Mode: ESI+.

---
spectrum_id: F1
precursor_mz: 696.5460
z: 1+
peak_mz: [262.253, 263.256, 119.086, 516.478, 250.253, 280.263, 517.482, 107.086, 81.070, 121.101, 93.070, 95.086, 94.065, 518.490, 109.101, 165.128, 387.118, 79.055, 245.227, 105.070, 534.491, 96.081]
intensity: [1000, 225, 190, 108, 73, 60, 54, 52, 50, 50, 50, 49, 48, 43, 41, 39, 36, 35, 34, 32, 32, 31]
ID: A weak lead: HexCer 34:3;O2, C40H73NO8, [M+H]+. Retention 381 s.
Peak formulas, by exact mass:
  81.070 C6H9+
  93.070 C7H9+
  94.065 C6H8N+
  95.086 C7H11+
  107.086 C8H11+
  109.101 C8H13+
  119.086 C9H11+
  250.253 C17H32N+
  262.253 C18H32N+
  280.263 C18H34NO+
  516.478 C34H62NO2+ (C6H12O6 lost)

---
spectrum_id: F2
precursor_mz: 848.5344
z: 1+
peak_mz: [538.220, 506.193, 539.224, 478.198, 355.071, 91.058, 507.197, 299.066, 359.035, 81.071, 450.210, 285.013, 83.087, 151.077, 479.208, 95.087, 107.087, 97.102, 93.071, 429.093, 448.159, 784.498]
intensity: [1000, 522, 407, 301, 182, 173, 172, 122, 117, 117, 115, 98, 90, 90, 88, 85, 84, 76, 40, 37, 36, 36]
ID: By mass alone: 97.102 C7H13+, 95.087 C7H11+, 83.087 C6H11+, 81.071 C6H9+. No confident formula. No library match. Retention 381 s.

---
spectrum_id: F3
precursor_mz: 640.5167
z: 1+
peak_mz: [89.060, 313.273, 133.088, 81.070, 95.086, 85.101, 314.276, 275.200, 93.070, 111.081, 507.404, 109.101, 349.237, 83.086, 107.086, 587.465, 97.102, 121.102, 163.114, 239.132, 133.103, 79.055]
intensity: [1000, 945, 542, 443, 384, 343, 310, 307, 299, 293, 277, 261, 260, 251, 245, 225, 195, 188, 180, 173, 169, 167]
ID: Ion formula probably C37H70NO7+. Retention 375 s.
Peak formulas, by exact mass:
  79.055 C6H7+
  81.070 C6H9+
  83.086 C6H11+
  85.101 C6H13+
  93.070 C7H9+
  95.086 C7H11+
  97.102 C7H13+
  107.086 C8H11+
  109.101 C8H13+
  111.081 C7H11O+
  239.132 C16H17NO+•
  275.200 C18H27O2+
  313.273 C19H37O3+
  349.237 C21H33O4+
  507.404 C31H55O5+ (C6H15NO2 lost)
  587.465 C37H63O5+ (2 H2O + NH3 lost)

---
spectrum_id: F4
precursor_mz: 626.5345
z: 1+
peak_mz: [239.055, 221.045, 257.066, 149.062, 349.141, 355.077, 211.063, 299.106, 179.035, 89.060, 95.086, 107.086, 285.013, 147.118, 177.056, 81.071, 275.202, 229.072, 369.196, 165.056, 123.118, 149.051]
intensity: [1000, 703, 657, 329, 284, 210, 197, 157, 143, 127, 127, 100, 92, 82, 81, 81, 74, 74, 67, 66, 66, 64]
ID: Ion formula probably C37H72NO6+. A better scan would help confirm this. Retention 376 s.

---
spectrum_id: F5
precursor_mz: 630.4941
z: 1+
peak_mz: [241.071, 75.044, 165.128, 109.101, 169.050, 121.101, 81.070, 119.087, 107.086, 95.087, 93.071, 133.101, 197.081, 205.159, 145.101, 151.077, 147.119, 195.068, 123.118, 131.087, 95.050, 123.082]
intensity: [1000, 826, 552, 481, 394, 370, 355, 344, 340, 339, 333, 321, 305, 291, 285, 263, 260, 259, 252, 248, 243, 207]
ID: Ion formula probably C35H68NO8+. A better scan would help confirm this. Retention 376 s.
Peak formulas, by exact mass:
  75.044 C3H7O2+
  81.070 C6H9+
  93.071 C7H9+
  95.050 C6H7O+
  95.087 C7H11+
  107.086 C8H11+
  109.101 C8H13+
  133.101 C10H13+
  145.101 C11H13+
  165.128 C11H17O+
  169.050 C8H9O4+
  195.068 C13H9NO+•
  197.081 C10H13O4+
  205.159 C14H21O+
  241.071 C11H13O6+

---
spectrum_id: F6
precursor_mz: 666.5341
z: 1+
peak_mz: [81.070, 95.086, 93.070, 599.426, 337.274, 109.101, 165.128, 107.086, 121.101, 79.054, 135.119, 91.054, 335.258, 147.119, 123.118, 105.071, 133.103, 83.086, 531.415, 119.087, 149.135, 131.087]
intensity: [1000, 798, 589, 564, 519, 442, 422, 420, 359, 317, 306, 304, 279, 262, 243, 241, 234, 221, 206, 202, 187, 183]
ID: Ion formula probably C39H72NO7+. Retention 376 s.
Peak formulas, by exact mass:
  79.054 C6H7+
  81.070 C6H9+
  83.086 C6H11+
  91.054 C7H7+
  93.070 C7H9+
  95.086 C7H11+
  107.086 C8H11+
  109.101 C8H13+
  165.128 C11H17O+
  335.258 C21H35O3+
  337.274 C21H37O3+

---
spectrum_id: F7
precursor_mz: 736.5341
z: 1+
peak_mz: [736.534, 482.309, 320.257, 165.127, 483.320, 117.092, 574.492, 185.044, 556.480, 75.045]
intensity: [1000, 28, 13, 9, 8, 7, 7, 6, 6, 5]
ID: Ion formula probably C40H75NNaO9+. Retention 381 s.
Peak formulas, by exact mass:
  75.045 C3H7O2+
  165.127 C11H17O+
  185.044 C8H9O5+
  320.257 C18H35NNaO2+
  482.309 C24H45NNaO7+
  736.534 precursor

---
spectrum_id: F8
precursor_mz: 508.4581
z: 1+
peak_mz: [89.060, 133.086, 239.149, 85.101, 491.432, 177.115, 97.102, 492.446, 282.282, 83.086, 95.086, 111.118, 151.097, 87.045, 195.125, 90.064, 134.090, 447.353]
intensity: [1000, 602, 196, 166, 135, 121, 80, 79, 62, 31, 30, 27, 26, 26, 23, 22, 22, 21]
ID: [M+NH4]+ of C28H58O6; a weak lead is 2-[2-[2-[2-(2-octadecoxyethoxy)ethoxy]ethoxy]ethoxy]ethanol, CCCCCCCCCCCCCCCCCCOCCOCCOCCOCCOCCO or something close to it. Retention 377 s.
Peak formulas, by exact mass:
  85.101 C6H13+
  97.102 C7H13+
  239.149 C10H23O6+
  491.432 C28H59O6+ (NH3 lost)
Possible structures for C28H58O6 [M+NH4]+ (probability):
  2-[2-[2-[2-(2-octadecoxyethoxy)ethoxy]ethoxy]ethoxy]ethanol, CCCCCCCCCCCCCCCCCCOCCOCCOCCOCCOCCO (59%)
  none of these (41%)

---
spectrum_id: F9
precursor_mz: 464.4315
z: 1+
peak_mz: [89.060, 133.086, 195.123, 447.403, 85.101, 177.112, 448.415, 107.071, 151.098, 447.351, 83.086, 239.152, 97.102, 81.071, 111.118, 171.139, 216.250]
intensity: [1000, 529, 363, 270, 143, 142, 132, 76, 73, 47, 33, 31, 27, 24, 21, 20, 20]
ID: [M+NH4]+ of C26H54O5; a weak lead is 2-[2-[2-(2-octadecoxyethoxy)ethoxy]ethoxy]ethanol, CCCCCCCCCCCCCCCCCCOCCOCCOCCOCCO or something close to it. Likely class: Organooxygen compounds. Retention 378 s.
Peak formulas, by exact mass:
  85.101 C6H13+
  107.071 C4H11O3+
  195.123 C8H19O5+
  447.403 C26H55O5+ (NH3 lost)
Possible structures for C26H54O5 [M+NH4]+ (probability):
  2-[2-[2-(2-octadecoxyethoxy)ethoxy]ethoxy]ethanol, CCCCCCCCCCCCCCCCCCOCCOCCOCCOCCO (69%)
  none of these (31%)

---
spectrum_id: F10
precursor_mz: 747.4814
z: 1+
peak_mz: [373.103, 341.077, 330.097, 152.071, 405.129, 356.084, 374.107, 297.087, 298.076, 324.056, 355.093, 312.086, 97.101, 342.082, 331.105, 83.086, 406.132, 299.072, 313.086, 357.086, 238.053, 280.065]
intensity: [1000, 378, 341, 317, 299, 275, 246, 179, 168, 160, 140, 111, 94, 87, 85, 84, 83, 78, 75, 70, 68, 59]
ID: By mass alone: 97.101 C7H13+, 83.086 C6H11+. No confident formula. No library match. Retention 381 s.

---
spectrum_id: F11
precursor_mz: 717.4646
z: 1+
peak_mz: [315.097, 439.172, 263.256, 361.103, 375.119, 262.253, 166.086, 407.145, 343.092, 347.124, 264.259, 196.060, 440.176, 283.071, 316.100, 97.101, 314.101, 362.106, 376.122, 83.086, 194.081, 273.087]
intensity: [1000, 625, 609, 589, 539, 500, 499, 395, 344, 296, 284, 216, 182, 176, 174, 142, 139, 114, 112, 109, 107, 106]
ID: By mass alone: 97.101 C7H13+, 83.086 C6H11+. No confident formula. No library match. Retention 381 s.

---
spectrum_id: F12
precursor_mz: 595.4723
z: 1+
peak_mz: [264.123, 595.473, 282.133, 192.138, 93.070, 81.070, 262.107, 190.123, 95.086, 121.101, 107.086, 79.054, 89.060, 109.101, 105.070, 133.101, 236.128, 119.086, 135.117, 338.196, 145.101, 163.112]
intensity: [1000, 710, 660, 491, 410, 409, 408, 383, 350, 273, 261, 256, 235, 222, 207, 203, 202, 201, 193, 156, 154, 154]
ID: By mass alone: 163.112 C11H15O+, 145.101 C11H13+, 135.117 C10H15+, 133.101 C10H13+, 119.086 C9H11+, 109.101 C8H13+, 107.086 C8H11+, 105.070 C8H9+, 95.086 C7H11+, 93.070 C7H9+, 89.060 C4H9O2+, 81.070 C6H9+, 79.054 C6H7+. Commonly read as 89.060 (polyethylene glycol unit), though other structures fit. No confident formula. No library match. Retention 374 s.

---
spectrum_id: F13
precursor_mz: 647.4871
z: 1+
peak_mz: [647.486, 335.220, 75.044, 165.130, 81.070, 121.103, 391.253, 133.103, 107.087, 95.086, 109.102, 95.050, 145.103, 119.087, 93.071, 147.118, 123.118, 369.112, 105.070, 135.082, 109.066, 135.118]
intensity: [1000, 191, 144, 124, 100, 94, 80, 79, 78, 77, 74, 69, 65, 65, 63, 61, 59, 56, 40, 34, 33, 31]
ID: Ion formula probably C37H68NaO7+. Another ion of the same compound would help confirm this. Retention 379 s.

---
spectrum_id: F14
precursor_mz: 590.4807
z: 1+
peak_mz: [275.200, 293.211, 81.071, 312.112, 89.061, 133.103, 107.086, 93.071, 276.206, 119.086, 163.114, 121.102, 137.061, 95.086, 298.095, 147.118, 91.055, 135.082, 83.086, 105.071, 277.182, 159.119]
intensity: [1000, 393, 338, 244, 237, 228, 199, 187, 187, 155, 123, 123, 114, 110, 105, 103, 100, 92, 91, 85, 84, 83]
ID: Ion formula probably C36H64NO5+. A better scan would help confirm this. Retention 378 s.
Peak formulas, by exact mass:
  81.071 C6H9+
  83.086 C6H11+
  91.055 C7H7+
  93.071 C7H9+
  95.086 C7H11+
  105.071 C8H9+
  107.086 C8H11+
  119.086 C9H11+
  275.200 C18H27O2+
  293.211 C18H29O3+

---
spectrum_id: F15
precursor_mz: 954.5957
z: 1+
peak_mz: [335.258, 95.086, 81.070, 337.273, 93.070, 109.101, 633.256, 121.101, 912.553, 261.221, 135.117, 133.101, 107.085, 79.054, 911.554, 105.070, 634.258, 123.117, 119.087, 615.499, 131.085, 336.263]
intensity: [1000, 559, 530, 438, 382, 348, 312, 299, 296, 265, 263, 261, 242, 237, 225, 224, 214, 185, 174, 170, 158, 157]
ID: Precursor loses C3H6 to 912.553. By mass alone: 135.117 C10H15+, 133.101 C10H13+, 131.085 C10H11+, 123.117 C9H15+, 109.101 C8H13+, 107.085 C8H11+, 105.070 C8H9+, 95.086 C7H11+, 93.070 C7H9+, 81.070 C6H9+, 79.054 C6H7+. No confident formula. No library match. Retention 377 s.

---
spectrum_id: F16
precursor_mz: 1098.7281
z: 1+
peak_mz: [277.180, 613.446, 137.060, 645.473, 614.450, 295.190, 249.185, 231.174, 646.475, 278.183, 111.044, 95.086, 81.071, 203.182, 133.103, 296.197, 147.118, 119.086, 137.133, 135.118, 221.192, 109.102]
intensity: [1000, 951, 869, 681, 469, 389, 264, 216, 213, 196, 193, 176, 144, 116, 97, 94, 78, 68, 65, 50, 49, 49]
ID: By mass alone: 137.133 C10H17+, 119.086 C9H11+, 95.086 C7H11+, 81.071 C6H9+. No confident formula. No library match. Retention 382 s.

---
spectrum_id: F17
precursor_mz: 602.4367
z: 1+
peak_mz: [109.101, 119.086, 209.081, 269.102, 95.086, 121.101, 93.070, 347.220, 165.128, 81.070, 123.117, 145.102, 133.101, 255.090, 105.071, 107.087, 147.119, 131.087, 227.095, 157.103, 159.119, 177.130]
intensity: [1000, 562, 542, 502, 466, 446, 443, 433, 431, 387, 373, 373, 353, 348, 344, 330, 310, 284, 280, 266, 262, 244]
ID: By mass alone: 165.128 C11H17O+, 145.102 C11H13+, 133.101 C10H13+, 123.117 C9H15+, 119.086 C9H11+, 109.101 C8H13+, 95.086 C7H11+, 93.070 C7H9+, 81.070 C6H9+. No confident formula. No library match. Retention 375 s.

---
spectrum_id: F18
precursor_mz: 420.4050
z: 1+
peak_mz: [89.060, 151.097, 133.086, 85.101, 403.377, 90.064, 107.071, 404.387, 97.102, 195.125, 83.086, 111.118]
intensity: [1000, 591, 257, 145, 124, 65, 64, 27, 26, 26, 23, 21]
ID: [M+NH4]+ of C24H50O4; a weak lead is 2-[2-(2-octadecoxyethoxy)ethoxy]ethanol, CCCCCCCCCCCCCCCCCCOCCOCCOCCO or something close to it. Retention 379 s.
Peak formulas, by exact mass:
  85.101 C6H13+
  151.097 C6H15O4+
  403.377 C24H51O4+ (NH3 lost)
Possible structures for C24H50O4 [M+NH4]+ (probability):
  2-[2-(2-octadecoxyethoxy)ethoxy]ethanol, CCCCCCCCCCCCCCCCCCOCCOCCOCCO (66%)
  CC(C)CCCCCCCCCCCCCCCOCCOCCOCCO (in silico) (3%)
  none of these (31%)

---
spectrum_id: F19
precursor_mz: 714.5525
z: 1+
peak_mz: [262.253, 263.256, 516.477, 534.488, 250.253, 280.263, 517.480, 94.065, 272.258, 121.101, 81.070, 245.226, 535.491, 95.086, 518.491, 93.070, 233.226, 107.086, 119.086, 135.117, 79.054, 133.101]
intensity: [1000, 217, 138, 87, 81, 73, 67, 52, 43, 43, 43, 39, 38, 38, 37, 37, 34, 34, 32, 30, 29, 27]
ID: A weak lead: HexCer 34:2;O3, C40H75NO9, [M+H]+. Retention 380 s.
Peak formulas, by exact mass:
  81.070 C6H9+
  94.065 C6H8N+
  250.253 C17H32N+
  262.253 C18H32N+
  272.258 C16H34NO2+
  280.263 C18H34NO+
  516.477 C34H62NO2+ (C6H14O7 lost)
  534.488 C34H64NO3+ (C6H12O6 lost)

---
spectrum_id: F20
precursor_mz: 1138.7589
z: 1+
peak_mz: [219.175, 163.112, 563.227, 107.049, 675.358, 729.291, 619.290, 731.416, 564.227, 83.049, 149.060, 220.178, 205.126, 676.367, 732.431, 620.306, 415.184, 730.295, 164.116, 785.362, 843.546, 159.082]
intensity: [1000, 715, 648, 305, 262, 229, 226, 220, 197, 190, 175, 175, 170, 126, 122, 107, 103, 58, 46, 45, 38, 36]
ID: Ion formula probably C69H104NO12+. Retention 380 s.
Peak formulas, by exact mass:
  83.049 C5H7O+
  107.049 C7H7O+
  149.060 C9H9O2+
  163.112 C11H15O+
  219.175 C15H23O+
  675.358 C43H49NO6+•
  729.291 C41H45O12+
  731.416 C44H59O9+
  732.431 C40H62NO11+

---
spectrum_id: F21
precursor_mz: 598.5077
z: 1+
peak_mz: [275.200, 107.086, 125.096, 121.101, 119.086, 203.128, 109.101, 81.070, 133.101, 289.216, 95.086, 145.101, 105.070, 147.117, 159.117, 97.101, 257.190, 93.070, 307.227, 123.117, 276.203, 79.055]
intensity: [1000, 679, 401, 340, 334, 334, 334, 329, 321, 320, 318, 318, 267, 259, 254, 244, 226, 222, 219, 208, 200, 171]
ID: Ion formula probably C35H68NO6+. Another ion of the same compound would help confirm this. Retention 376 s.
Peak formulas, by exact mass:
  79.055 C6H7+
  81.070 C6H9+
  93.070 C7H9+
  95.086 C7H11+
  97.101 C7H13+
  105.070 C8H9+
  107.086 C8H11+
  109.101 C8H13+
  119.086 C9H11+
  123.117 C9H15+
  125.096 C8H13O+
  133.101 C10H13+
  145.101 C11H13+
  147.117 C11H15+
  159.117 C12H15+
  203.128 C10H19O4+
  257.190 C18H25O+
  275.200 C18H27O2+
  289.216 C19H29O2+
  307.227 C19H31O3+

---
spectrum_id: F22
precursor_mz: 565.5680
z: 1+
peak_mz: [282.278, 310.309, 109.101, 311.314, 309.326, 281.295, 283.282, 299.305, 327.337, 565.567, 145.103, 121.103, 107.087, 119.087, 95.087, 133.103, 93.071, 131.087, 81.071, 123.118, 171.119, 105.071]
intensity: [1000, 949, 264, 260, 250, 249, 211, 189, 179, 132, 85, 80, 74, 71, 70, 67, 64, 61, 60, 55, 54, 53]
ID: C36H73N2O2+; most likely C36H72N2O2 as [M+H]+. No structure assigned. Retention 375 s.
Peak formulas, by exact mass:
  81.071 C6H9+
  93.071 C7H9+
  95.087 C7H11+
  105.071 C8H9+
  107.087 C8H11+
  109.101 C8H13+
  281.295 C18H37N2+
  282.278 C18H36NO+
  299.305 C18H39N2O+
  309.326 C20H41N2+
  310.309 C20H40NO+
  327.337 C20H43N2O+
  565.567 precursor
Possible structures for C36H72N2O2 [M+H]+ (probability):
  N-[2-(hexadecanoylamino)ethyl]octadecanamide, CCCCCCCCCCCCCCCCCC(=O)NCCNC(=O)CCCCCCCCCCCCCCC (21%)
  N-[4-(hexadecanoylamino)butyl]hexadecanamide, CCCCCCCCCCCCCCCC(=O)NCCCCNC(=O)CCCCCCCCCCCCCCC (21%)
  none of these (58%)

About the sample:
Source: Zea mays with Bacillus subtilis
Acquired on: Q-Exactive
Preparation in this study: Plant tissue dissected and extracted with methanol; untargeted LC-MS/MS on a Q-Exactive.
Treatment: Bacillus subtilis inoculation
Extract: methanol
Material: corn plant tissue
Project: Corn-Bacillus Interaction V
